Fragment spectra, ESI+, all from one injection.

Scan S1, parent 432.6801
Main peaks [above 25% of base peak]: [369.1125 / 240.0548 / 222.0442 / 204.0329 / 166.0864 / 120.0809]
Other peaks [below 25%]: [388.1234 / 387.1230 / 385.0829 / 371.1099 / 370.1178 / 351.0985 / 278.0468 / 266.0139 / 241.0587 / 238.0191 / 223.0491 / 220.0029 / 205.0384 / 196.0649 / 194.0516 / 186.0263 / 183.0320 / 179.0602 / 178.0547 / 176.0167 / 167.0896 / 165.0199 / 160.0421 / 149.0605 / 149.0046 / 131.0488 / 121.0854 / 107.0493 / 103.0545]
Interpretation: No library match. Formula: undetermined. Small ions: 120.0809 C8H10N+, 103.0545 C8H7+. Often a marker: 120.0809 (phenylalanine immonium); isomers are possible. Retention 1.2 min.

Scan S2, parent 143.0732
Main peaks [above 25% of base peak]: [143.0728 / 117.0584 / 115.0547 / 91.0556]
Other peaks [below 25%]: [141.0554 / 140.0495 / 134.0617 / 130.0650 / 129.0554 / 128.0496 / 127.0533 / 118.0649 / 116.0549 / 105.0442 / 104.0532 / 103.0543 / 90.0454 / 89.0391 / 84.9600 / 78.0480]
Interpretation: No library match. Formula: undetermined. Small ions: 128.0496 C9H6N+, 115.0547 C9H7+, 91.0556 C7H7+, 89.0391 C7H5+. Often a marker: 91.0556 (benzyl or tropylium); isomers are possible. Retention 2.9 min.

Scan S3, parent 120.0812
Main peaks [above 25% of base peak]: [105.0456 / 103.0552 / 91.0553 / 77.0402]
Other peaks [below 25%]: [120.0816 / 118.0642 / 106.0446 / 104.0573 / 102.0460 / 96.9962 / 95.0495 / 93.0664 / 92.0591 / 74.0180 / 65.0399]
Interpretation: Tentative composition C8H10N+. Possibly formed in the source. Retention 1.6 min.

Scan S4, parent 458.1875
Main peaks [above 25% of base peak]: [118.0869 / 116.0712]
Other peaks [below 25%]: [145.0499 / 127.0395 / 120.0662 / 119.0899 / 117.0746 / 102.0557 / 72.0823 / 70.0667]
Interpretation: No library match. Formula: undetermined. Small ions: 118.0869 C5H12NO2+, 116.0712 C5H10NO2+. Retention 0.3 min.

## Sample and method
Sample origin: Mus musculus
Mass spectrometer: maXis
Preparation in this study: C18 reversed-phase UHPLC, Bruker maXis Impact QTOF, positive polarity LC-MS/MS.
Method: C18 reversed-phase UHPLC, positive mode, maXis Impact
Title: SEED - Role of type I and type II natural killer T (NKT) cells in NASH (Non-alcoholic steatohepatitis)
Repository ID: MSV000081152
